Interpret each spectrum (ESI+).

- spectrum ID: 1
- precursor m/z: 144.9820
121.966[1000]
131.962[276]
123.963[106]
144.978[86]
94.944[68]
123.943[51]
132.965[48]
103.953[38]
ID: Reads as inorganic or metal-containing ion. Elutes at 7.8 min.

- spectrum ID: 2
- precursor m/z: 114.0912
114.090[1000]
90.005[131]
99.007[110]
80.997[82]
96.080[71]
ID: Mass differences fit H2O to 96.080. Likely formula C6H11NO ([M+H]+, ion C6H12NO+). Elutes at 8.5 min.

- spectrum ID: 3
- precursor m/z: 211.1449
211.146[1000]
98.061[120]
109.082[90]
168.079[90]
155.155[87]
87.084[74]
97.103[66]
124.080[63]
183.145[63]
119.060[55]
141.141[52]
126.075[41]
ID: Tentative composition C11H19N2O2+. Elutes at 8.9 min.

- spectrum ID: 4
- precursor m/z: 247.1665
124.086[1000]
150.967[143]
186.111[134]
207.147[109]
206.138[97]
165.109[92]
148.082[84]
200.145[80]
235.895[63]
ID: Tentative composition C12H19N6+. A better scan would help confirm this. Elutes at 9.0 min.

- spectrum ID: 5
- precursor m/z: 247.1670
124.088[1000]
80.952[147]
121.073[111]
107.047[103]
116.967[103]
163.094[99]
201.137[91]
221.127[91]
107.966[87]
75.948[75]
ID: Tentative composition C12H19N6+. A better scan would help confirm this. Elutes at 9.1 min.

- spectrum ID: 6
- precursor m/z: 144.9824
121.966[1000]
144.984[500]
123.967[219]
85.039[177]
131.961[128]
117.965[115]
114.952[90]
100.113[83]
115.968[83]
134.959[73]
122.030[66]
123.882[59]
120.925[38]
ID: Reads as inorganic or metal-containing ion. Elutes at 7.7 min.

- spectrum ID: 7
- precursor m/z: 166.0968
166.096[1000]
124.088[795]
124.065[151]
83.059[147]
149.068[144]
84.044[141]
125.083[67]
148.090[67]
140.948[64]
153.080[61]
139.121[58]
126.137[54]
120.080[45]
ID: Likely formula C8H11N3O ([M+H]+, ion C8H12N3O+). Elutes at 8.7 min.
Ranked candidates for C8H11N3O [M+H]+: N-(4,6-dimethylpyrimidin-2-yl)acetamide, CC(=O)Nc1nc(C)cc(C)n1 6%; 1-(4,6-dimethyl-1,3,5-triazin-2-yl)propan-2-one, CC(=O)Cc1nc(C)nc(C)n1 5%; CC(=O)Nc1cnc(C)nc1C (in silico) 3%; N-(2,5-dimethylpyrimidin-4-yl)acetamide, CC(=O)Nc1nc(C)ncc1C (in silico) 3%; not listed 83%

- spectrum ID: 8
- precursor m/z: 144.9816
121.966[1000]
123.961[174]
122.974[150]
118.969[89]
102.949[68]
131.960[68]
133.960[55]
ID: Reads as inorganic or metal-containing ion. Elutes at 7.6 min.

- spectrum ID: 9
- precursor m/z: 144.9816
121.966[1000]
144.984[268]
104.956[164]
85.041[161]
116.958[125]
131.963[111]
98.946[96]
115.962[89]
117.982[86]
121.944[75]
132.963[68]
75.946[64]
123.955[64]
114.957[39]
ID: Tentative composition C5H2N2NaS+. A better scan would help confirm this. Much of the strong signal is not assigned to this ion. Elutes at 7.6 min.

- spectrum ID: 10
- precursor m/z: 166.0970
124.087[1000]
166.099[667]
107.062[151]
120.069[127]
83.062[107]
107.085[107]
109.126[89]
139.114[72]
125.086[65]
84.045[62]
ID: Mass differences fit C2H2O to 124.087. Fragments with one fitting formula: 84.045 C4H6NO+, 83.062 C4H7N2+. Candidate ion formulas, none certain: C8H12N3O+ 0.72. If right, neutral C8H11N3O, [M+H]+. Elutes at 8.7 min.

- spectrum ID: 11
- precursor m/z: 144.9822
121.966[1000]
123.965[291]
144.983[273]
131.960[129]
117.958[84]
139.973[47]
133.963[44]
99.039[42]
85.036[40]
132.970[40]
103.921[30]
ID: Reads as inorganic or metal-containing ion. Elutes at 8.9 min.

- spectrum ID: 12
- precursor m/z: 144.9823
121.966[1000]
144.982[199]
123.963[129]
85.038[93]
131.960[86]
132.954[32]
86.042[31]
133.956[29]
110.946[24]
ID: Reads as inorganic or metal-containing ion. Elutes at 8.9 min.

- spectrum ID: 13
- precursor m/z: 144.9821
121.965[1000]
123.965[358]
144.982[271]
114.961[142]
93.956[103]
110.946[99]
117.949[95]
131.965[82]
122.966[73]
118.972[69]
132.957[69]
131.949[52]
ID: Tentative composition C5H2N2NaS+. A better scan would help confirm this. Much of the strong signal is not assigned to this ion. Elutes at 7.7 min.

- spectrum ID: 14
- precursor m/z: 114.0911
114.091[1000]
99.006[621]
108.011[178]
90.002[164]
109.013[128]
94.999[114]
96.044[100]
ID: Tentative composition C6H12NO+. Much of the strong signal is not assigned to this ion. Elutes at 8.7 min.

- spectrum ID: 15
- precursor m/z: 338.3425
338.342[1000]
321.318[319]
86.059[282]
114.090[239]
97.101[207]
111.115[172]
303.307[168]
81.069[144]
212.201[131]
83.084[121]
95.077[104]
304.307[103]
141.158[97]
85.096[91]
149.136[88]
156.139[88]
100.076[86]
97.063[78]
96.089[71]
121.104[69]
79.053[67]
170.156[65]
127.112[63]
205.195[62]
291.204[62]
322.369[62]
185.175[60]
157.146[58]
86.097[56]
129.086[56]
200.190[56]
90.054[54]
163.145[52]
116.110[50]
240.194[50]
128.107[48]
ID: Tentative composition C22H44NO+. Elutes at 7.8 min.

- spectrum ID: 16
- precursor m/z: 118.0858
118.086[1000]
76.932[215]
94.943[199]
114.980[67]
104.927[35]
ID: Tentative composition C5H12NO2+. Elutes at 8.2 min.

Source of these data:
Study organism: Escherichia coli
Acquired on: maXis 4G
Material: culture supernatant
Extract: solid-phase extraction, methanol eluate
Medium: tryptic soy broth
Study: AMG Bloom Attack
Tags: bacteria, cultures, bloom
Accession: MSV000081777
